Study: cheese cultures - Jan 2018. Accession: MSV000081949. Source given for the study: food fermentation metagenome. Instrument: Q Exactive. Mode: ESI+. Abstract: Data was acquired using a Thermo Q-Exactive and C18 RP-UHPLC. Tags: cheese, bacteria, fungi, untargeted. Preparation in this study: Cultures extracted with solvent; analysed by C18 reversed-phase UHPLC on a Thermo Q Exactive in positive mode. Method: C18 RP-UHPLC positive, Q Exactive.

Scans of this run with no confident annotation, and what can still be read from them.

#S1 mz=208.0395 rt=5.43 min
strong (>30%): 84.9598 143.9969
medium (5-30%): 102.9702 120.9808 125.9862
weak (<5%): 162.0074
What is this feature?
Probably not a sample metabolite as such: calcium adduct ion, CaC7H10N3O2+.

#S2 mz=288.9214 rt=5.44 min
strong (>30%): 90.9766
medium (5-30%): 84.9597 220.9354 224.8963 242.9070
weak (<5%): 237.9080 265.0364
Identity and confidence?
Reads as inorganic or metal-containing ion. A better scan would help confirm this.

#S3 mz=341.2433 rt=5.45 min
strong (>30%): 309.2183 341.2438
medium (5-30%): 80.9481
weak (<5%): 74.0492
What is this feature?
Tentative composition C18H33N2O4+.
Peak assignments: m/z 309.2183 C17H29N2O3+ (CH4O lost) | m/z 341.2438 C18H33N2O4+ precursor

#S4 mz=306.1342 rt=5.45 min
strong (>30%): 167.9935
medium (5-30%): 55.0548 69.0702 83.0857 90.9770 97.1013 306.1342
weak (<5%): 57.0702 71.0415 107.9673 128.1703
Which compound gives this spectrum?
Tentative composition C17H24NS2+.
Peak assignments: m/z 55.0548 C4H7+ | m/z 69.0702 C5H9+ | m/z 83.0857 C6H11+ | m/z 97.1013 C7H13+ | m/z 167.9935 C7H6NS2+ (C10H18 lost) | m/z 306.1342 C17H24NS2+ precursor

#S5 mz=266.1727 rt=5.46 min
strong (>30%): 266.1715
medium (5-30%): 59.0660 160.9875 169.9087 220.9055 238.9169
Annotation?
The ion is C13H25NNaO3+. Another ion of the same compound would help confirm this.

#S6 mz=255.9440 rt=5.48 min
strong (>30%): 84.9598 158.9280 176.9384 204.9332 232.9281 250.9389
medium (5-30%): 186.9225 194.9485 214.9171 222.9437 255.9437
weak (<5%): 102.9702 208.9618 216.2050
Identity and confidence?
Reads as inorganic or metal-containing ion.

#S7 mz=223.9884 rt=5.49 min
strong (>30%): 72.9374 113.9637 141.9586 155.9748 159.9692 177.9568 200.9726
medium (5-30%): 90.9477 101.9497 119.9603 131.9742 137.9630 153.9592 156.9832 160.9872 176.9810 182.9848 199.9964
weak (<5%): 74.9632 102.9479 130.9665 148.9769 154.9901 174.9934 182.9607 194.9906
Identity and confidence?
Reads as inorganic or metal-containing ion.

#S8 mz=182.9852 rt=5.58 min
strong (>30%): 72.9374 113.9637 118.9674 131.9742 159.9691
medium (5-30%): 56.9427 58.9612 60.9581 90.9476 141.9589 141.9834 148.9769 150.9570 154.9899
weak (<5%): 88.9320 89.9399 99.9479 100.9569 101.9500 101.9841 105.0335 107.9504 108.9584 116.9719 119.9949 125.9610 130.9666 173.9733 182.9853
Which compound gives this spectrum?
Reads as inorganic or metal-containing ion.
